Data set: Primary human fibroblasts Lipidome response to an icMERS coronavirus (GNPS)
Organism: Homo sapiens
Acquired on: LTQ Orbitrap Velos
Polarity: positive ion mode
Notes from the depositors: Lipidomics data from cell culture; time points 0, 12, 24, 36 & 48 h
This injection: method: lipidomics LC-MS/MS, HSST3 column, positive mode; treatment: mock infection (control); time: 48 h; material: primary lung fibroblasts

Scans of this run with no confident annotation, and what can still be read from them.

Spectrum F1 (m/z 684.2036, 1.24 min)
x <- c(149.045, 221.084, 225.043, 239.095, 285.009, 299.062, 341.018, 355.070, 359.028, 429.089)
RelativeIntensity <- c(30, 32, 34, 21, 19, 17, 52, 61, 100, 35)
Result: Reads as siloxane background ion. Estimated probability 0.95.

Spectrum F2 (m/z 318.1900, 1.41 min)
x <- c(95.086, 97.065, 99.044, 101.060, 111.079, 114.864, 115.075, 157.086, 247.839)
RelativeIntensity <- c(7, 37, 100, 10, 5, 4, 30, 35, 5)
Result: C15H28NO6+; most likely C15H24O6 as [M+NH4]+. No structure assigned. Estimated probability 0.86.
Peaks: 157.086: C8H13O3+ | 115.075: C6H11O2+ | 111.079: C7H11O+ | 101.060: C5H9O2+ | 99.044: C5H7O2+ | 97.065: C6H9O+ | 95.086: C7H11+

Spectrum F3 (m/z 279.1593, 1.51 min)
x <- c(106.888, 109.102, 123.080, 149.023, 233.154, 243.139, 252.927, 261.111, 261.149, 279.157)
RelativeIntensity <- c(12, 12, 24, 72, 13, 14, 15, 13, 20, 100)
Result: C16H23O4+; most likely C16H22O4 as [M+H]+. No structure assigned. Likely class: Benzene and substituted derivatives. Estimated probability 0.91.
Peaks: 279.157: C16H23O4+ (precursor) | 261.149: C16H21O3+ (loss of H2O) | 243.139: C16H19O2+ (loss of 2 H2O) | 233.154: C15H21O2+ (loss of CH2O2) | 149.023: C8H5O3+ | 123.080: C8H11O+ | 109.102: C8H13+
Possible structures for C16H22O4 [M+H]+ (probability): Dibutyl phthalate, CCCCOC(=O)c1ccccc1C(=O)OCCCC 30% | none of these 70%

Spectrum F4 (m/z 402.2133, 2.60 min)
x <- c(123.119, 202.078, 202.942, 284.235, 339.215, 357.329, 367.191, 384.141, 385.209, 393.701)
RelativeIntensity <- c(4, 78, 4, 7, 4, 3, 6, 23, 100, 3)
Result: C19H32NO8+; most likely C19H31NO8 as [M+H]+. No structure assigned. Likely class: Carboxylic acids and derivatives. A better scan would help confirm this. Estimated probability 0.91.
Peaks: 385.209: C19H31NO7+• | 202.078: C16H10+•
Possible structures for C19H31NO8 [M+H]+ (probability): CC1(C)CC(OC(=O)CCC(=O)O)CC(C)(C)N1CCOC(=O)CCC(=O)O (in silico) 20% | none of these 80%

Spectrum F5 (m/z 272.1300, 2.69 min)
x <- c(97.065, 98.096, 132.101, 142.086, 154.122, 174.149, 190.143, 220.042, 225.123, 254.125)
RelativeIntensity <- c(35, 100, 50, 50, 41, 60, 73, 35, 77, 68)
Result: Low-mass fragments fit 98.096 C6H12N+.

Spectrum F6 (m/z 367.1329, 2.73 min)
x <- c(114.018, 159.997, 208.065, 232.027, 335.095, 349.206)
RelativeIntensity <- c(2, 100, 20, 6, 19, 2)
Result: [M+H]+ of C17H22N2O5S; best candidate, uncertain: COC(=O)C(NC(=O)Cc1ccccc1)C1NC(C(=O)O)C(C)(C)S1. A better scan would help confirm this. Estimated probability 0.67.
Peaks: 232.027: C8H10NO5S+ | 208.065: C7H14NO4S+
Possible structures for C17H22N2O5S [M+H]+ (probability): COC(=O)C(NC(=O)Cc1ccccc1)C1NC(C(=O)O)C(C)(C)S1 67% | none of these 33%

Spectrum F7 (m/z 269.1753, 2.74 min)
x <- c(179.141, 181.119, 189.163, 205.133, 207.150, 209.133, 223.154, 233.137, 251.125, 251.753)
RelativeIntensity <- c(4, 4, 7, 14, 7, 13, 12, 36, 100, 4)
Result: Ion formula C15H25O4+; adduct and structure open. A better scan would help confirm this. Much of the strong signal is not assigned to this ion.

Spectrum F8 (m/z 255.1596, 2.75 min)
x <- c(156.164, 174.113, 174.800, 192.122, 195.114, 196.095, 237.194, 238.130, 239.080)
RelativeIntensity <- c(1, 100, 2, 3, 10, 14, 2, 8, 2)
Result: Tentative composition C14H23O4+. A better scan would help confirm this. Much of the strong signal is not assigned to this ion.

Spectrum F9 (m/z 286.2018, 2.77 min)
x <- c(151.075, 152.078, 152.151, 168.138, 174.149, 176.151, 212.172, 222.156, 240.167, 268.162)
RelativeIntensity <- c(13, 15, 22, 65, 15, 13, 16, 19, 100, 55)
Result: Tentative composition C15H28NO4+. A better scan would help confirm this. Much of the strong signal is not assigned to this ion.

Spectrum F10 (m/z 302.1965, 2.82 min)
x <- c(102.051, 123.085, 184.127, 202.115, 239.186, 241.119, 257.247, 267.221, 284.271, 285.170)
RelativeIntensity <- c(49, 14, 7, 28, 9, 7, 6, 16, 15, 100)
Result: Ion formula C15H28NO5+; adduct and structure open. A better scan would help confirm this.

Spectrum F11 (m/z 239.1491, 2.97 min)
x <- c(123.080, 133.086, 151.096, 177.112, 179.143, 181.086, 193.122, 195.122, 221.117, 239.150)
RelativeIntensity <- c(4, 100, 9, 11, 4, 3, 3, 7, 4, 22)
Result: Likely pentaethylene glycol, OCCOCCOCCOCCOCCO (C10H22O6, [M+H]+). Likely class: Organooxygen compounds. Estimated probability 0.88.
Peaks: 239.150: C10H23O6+ (precursor) | 195.122: C8H19O5+ (loss of C2H4O) | 177.112: C8H17O4+ (loss of C2H6O2) | 151.096: C6H15O4+ (loss of C4H8O2) | 133.086: C6H13O3+
Possible structures for C10H22O6 [M+H]+ (probability): pentaethylene glycol, OCCOCCOCCOCCOCCO 88% | none of these 12%

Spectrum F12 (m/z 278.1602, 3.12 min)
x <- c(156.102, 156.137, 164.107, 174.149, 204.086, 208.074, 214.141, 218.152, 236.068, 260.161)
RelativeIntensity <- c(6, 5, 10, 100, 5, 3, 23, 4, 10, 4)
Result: Ranked ion formulas (unconfirmed): C12H24NO6+ 0.35.

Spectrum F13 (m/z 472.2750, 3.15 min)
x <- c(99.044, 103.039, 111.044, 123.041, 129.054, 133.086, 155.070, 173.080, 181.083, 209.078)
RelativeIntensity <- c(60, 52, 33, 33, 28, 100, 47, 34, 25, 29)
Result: C20H42NO11+; most likely C20H38O11 as [M+NH4]+. No structure assigned. A better scan would help confirm this. Estimated probability 0.75.
Peaks: 173.080: C8H13O4+ | 155.070: C8H11O3+ | 133.086: C6H13O3+ | 129.054: C6H9O3+ | 111.044: C6H7O2+ | 103.039: C4H7O3+ | 99.044: C5H7O2+

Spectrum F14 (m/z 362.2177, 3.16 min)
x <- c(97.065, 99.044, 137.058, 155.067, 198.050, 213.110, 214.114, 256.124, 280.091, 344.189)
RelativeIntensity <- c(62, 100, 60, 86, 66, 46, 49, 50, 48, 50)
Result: Ion formula C17H32NO7+; adduct and structure open. A better scan would help confirm this.

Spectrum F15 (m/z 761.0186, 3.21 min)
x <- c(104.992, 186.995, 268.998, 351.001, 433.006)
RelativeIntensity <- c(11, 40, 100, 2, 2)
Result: Likely salt cluster ion: C18H27O18Na10+. Estimated probability 0.85.
